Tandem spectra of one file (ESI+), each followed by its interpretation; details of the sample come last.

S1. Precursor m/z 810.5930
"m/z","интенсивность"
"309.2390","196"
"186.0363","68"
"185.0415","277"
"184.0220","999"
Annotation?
Best ion formula, uncertain: C46H83NO8P+. What was isolated is the M+2 isotope of that ion. Retention 1149 s.

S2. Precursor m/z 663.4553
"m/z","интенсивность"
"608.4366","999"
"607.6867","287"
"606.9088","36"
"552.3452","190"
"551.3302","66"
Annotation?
Likely Tris(2,4-di-tert-butylphenyl)phosphate, CC(C)(C)c1ccc(OP(=O)(Oc2ccc(C(C)(C)C)cc2C(C)(C)C)Oc2ccc(C(C)(C)C)cc2C(C)(C)C)c(C(C)(C)C)c1 (C42H63O4P, [M+H]+). Class: Organic phosphoric acids and derivatives. This scan alone may not settle the call. Estimated probability 0.77. Retention 1310 s.
Structure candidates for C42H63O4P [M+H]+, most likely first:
- Tris(2,4-di-tert-butylphenyl)phosphate, CC(C)(C)c1ccc(OP(=O)(Oc2ccc(C(C)(C)C)cc2C(C)(C)C)Oc2ccc(C(C)(C)C)cc2C(C)(C)C)c(C(C)(C)C)c1, p=0.77
- other, p=0.23

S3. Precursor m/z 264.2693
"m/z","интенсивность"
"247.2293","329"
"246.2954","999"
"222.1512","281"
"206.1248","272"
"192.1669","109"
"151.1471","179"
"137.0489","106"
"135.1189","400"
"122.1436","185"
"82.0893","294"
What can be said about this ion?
Ion formula C18H34N+; adduct and structure open. May be an in-source fragment. Some main peaks are unassigned, so the spectrum may be mixed. Retention 1361 s.

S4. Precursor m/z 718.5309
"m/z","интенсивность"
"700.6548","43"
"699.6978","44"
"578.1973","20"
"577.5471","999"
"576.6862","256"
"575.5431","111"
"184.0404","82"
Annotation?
Best ion formula, uncertain: C39H75NO8P+. Class: Glycerophospholipids. What was isolated is the M+2 isotope of that ion. Estimated probability 0.85. Retention 1174 s.

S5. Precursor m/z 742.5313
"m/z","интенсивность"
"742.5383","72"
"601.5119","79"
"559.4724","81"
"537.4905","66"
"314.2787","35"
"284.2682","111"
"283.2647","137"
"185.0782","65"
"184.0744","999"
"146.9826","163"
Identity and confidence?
Ion formula C41H75NO8P+; adduct and structure open. Class: Glycerophospholipids. What was isolated is the M+2 isotope of that ion. Estimated probability 0.90. Retention 1174 s.

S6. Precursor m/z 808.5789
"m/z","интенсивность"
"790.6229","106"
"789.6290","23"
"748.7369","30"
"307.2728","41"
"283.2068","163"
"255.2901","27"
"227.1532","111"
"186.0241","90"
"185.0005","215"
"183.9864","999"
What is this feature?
Best ion formula, uncertain: C46H81NO8P+. What was isolated is the M+2 isotope of that ion. Retention 1073 s.

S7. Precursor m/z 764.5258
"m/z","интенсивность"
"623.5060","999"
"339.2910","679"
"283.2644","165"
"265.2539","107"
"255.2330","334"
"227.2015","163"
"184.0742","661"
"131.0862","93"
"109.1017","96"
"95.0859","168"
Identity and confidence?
Neutral losses: C2H8NO4P to 623.5060. Best ion formula, uncertain: C43H75NO8P+. Class: Glycerophospholipids. This scan alone may not settle the call. Estimated probability 0.89. Retention 1098 s.

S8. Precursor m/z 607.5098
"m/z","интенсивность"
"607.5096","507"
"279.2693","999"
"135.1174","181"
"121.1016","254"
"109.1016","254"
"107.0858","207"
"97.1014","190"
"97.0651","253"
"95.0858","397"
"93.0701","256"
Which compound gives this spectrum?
Peaks explained: 279.2693 C19H35O+, 95.0858 C7H11+, 93.0701 C7H9+. Best ion formula, uncertain: C41H67O3+. Retention 1201 s.

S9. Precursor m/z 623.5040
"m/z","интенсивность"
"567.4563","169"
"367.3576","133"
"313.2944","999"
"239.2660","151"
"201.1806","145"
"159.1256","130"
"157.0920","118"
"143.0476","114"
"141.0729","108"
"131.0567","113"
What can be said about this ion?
Ion formula C41H67O4+; adduct and structure open. This scan alone may not settle the call. Some main peaks are unassigned, so the spectrum may be mixed. Retention 1144 s.

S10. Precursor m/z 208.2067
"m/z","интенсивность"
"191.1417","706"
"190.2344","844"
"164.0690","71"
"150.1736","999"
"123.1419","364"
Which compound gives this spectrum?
Best ion formula, uncertain: C14H26N+. Some main peaks are unassigned, so the spectrum may be mixed. Retention 1109 s.

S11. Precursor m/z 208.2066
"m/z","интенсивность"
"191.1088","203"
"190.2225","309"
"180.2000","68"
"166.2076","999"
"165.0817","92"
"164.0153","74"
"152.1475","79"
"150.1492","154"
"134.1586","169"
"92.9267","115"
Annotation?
Best ion formula, uncertain: C14H26N+. This scan alone may not settle the call. Some main peaks are unassigned, so the spectrum may be mixed. Retention 1077 s.

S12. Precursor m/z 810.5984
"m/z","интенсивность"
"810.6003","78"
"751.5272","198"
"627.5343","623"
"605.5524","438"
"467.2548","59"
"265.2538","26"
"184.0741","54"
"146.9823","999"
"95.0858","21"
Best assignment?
Neutral losses: C3H9N to 751.5272. Tentatively the lipid PC 36:1 (C44H86NO8P, [M+Na]+). This scan alone may not settle the call. Estimated probability 0.66. Retention 1342 s.

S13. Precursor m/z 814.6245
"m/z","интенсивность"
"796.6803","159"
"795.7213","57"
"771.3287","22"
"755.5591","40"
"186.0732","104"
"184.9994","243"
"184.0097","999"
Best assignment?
Best ion formula, uncertain: C46H87NO8P+. What was isolated is the M+2 isotope of that ion. Retention 1280 s.

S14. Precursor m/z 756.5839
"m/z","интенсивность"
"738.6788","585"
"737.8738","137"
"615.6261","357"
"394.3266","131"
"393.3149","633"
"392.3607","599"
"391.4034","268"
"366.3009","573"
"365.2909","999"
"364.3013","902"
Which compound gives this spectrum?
Best ion formula, uncertain: C43H81NO7P+. What was isolated is the M+2 isotope of that ion. Retention 1364 s.

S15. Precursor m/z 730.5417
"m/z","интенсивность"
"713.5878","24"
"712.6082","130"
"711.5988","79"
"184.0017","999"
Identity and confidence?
Ranked ion formulas (unconfirmed): C40H77NO8P+ 0.19. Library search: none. Retention 1107 s.

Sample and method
Organism: Homo sapiens
Mass spectrometer: LTQ Orbitrap Velos
Preparation in this study: Bligh-Dyer chloroform/methanol/water extraction with internal standards; reverse-phase CSH C18 LC-MS/MS on Velos Orbitrap, positive mode, 34 min gradient.
Sample: time: 24 h; strain: HEK293T-ACE2; material: cells; treatment: SARS-CoV-2 infection (USA-WA1/2020)
Dataset: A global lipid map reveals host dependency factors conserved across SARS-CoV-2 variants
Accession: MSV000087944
